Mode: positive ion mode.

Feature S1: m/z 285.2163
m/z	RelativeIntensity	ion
240.1588	1.000	C13H22NO3+ loss of C2H7N
229.0592	0.030
195.1376	0.713	C12H19O2+ loss of C3H10N2O
184.0966	0.093	C9H14NO3+
167.0701	0.031
156.1016	0.042	C8H14NO2+
156.0111	0.329
139.0751	0.158	C8H11O2+
135.1165	0.042	C10H15+
111.0798	0.039
108.0443	0.044	C6H6NO+
107.0852	0.034
Assignment: Ion formula probably C15H29N2O3+. This ion alone may not settle the call. tR 3.1 min.

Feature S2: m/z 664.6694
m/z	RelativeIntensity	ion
633.6259	0.065	C41H81N2O2+ loss of CH5N
619.6121	1.000	C40H79N2O2+ loss of C2H7N
367.3666	0.032
355.3674	0.472	C22H47N2O+
353.3518	0.461	C22H45N2O+
338.3406	0.678	C22H44NO+
336.3250	0.662	C22H42NO+
335.3415	0.043	C22H43N2+
97.1010	0.030
86.0964	0.046	C5H12N+
Assignment: Ion formula probably C42H86N3O2+. tR 7.7 min.

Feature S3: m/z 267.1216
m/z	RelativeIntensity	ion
267.1218	0.631	precursor
253.0717	0.045
249.1840	0.108
161.0809	0.042	C7H13O4+
159.0798	0.062	C11H11O+
151.1112	0.047	C10H15O+
135.1165	0.044	C10H15+
121.1007	0.036
121.0644	0.040	C8H9O+
109.1008	0.084	C8H13+
107.0852	0.033
107.0489	1.000	C7H7O+
101.0594	0.092	C5H9O2+
95.0853	0.071	C7H11+
83.0491	0.179	C5H7O+
81.0698	0.049	C6H9+
Assignment: The ion is C14H19O5+. This scan alone may not settle the call. tR 4.3 min.

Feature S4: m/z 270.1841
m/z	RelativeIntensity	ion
270.1843	1.000	precursor
255.1609	0.483	C17H21NO+•
240.1376	0.199	C16H18NO+ loss of C2H6
214.1222	0.053	C14H16NO+ loss of C4H8
Assignment: C18H24NO+; most likely C18H23NO as [M+H]+. No structure assigned. tR 6.8 min.

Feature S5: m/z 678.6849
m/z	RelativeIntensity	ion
633.6275	1.000	C41H81N2O2+ loss of C2H7N
369.3829	0.635	C23H49N2O+
367.3674	0.649	C23H47N2O+
352.3565	0.265	C23H46NO+
350.3409	0.239	C23H44NO+
103.1227	0.091	C5H15N2+
86.0963	0.949	C5H12N+
Assignment: Ion formula probably C43H88N3O2+. tR 8.0 min.

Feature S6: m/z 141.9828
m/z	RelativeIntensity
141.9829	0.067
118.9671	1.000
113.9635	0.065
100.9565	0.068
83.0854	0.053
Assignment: Likely chromium adduct ion: CrC2H6N2O2+. tR 8.2 min.

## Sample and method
Source: Homo sapiens
Acquired on: Q Exactive
Run details: material: tooth powder; extract: methanol-water (1:1); clinical group: no disease reported; method: C18 reverse phase, ESI positive, Q Exactive
Study: phase2 1000 teeth
Repository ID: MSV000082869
